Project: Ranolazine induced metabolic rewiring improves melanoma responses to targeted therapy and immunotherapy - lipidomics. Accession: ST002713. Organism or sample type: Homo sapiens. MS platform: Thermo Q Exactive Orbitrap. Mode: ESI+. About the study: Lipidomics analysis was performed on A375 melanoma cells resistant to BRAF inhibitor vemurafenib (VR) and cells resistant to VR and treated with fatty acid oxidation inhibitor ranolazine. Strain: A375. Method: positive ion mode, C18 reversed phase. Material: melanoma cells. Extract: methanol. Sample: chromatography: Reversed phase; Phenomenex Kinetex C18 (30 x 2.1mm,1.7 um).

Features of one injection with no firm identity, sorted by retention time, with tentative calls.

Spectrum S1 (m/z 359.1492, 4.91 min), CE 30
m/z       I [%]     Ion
54.047    8
57.071    63        C4H9+
59.061    18
67.055    11        C5H7+
71.086    69        C5H11+
76.026    11
81.071    16        C6H9+
83.086    14        C6H11+
85.102    39        C6H13+
91.055    100       C7H7+
95.086    42        C7H11+
97.102    24        C7H13+
109.101   23        C8H13+
200.097   11
341.305   29
Assignment: Tentative composition C20H23O6+. This ion alone may not settle the call. (p = 0.82) The spectrum may be mixed.

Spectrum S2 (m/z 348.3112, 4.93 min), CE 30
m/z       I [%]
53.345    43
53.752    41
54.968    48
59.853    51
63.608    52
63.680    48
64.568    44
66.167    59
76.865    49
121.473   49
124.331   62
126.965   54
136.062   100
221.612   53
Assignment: Ion formula C19H42NO4+; adduct and structure open. This ion alone may not settle the call. Much of the strong signal is not assigned to this ion.

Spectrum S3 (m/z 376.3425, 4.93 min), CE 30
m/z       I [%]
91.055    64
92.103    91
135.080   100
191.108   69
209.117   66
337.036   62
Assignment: Tentative composition C21H46NO4+. A better scan would help confirm this. The spectrum may be mixed.

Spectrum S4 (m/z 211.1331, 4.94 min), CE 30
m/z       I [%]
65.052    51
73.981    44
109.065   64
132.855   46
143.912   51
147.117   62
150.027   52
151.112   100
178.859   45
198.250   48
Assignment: [M+H]+ of C12H18O3; best candidate, uncertain: Jasmonic acid, CCC=CCC1C(=O)CCC1CC(=O)O. Much of the strong signal is not assigned to this ion. The spectrum may be mixed.

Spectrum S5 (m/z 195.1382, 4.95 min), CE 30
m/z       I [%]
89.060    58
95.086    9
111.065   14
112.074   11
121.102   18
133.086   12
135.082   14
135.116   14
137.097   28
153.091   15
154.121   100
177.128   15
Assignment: Tentative composition C12H19O2+. The spectrum may be mixed.

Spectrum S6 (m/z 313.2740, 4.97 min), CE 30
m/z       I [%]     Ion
57.034    18        C3H5O+
57.071    76        C4H9+
67.055    11        C5H7+
69.071    12        C5H9+
71.086    56        C5H11+
81.071    17        C6H9+
83.086    19        C6H11+
85.102    34        C6H13+
92.102    6
95.086    30        C7H11+
97.102    16        C7H13+
109.102   19        C8H13+
123.117   14        C9H15+
169.902   7
239.235   7
240.860   7
257.248   11        C16H33O2+ (C3H4O lost)
313.274   100       C19H37O3+ (precursor)
Assignment: Probably MG 16:0, C19H38O4, as [M+H-H2O]+. (p = 0.83)

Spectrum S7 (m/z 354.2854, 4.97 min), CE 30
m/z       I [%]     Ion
59.050    23        C3H7O+
92.102    14
101.096   16        C6H13O+
103.076   100       C5H11O2+
127.004   11
304.903   14
316.789   11
Assignment: Tentative composition C17H40NO6+. (p = 0.71).
Possible structures for C17H36O6 [M+NH4]+ (probability): CCCCCCOCCOCCOCCOCCOCCOC (11%) | 1,7-bis[2-(2-methoxyethoxy)ethoxy]heptane, COCCOCCOCCCCCCCOCCOCCOC (3%) | other (86%)

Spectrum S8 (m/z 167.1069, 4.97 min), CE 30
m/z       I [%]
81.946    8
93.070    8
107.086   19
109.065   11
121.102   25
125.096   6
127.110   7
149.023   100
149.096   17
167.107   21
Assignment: Ion formula C10H15O2+; adduct and structure open. The spectrum may be mixed.

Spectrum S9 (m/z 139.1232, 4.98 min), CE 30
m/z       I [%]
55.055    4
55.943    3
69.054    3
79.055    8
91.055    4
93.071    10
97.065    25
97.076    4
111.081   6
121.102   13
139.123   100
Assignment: Tentative composition C8H15N2+. The spectrum may be mixed.

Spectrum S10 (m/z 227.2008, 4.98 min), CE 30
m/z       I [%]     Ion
63.067    49
81.071    100       C6H9+
95.086    94        C7H11+
106.885   53
109.102   80        C8H13+
111.045   55
121.102   73        C9H13+
123.080   81        C8H11O+
124.915   52
149.025   56
199.949   62
Assignment: Tentative composition C14H27O2+. (p = 0.87) The spectrum may be mixed.
Possible structures for C14H26O2 [M+H]+ (probability): 7E-Dodecenyl acetate, CCCCC=CCCCCCCOC(C)=O (20%) | other (80%)

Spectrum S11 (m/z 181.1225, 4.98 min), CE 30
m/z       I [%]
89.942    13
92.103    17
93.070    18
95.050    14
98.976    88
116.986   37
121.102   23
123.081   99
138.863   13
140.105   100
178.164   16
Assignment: C11H17O2+; most likely C11H16O2 as [M+H]+. No structure assigned. Much of the strong signal is not assigned to this ion. The spectrum may be mixed.

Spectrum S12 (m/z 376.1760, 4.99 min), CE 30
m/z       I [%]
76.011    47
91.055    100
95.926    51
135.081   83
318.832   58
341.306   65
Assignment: Tentative composition C20H26NO6+. A better scan would help confirm this. Much of the strong signal is not assigned to this ion. The spectrum may be mixed.

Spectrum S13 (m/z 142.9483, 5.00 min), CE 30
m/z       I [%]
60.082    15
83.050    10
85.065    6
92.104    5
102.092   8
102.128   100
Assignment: No confident match or formula.

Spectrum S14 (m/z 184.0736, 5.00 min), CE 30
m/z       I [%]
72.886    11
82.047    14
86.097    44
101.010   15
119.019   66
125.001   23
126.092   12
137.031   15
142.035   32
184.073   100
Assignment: Ion formula C5H15NO4P+; adduct and structure open. The spectrum may be mixed.

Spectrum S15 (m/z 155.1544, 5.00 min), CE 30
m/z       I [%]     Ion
58.066    19        C3H8N+ (C6H11N lost)
71.086    21        C5H11+ (C4H8N2 lost)
72.081    18        C4H10N+ (C5H9N lost)
92.065    15
95.050    18
95.086    34        C7H11+ (C2H8N2 lost)
97.066    20
98.985    13
109.065   33
109.102   45        C8H13+ (CH6N2 lost)
128.164   12
150.826   13
155.154   100       C9H19N2+ (precursor)
Assignment: Tentative composition C9H19N2+. (p = 0.78) The spectrum may be mixed.
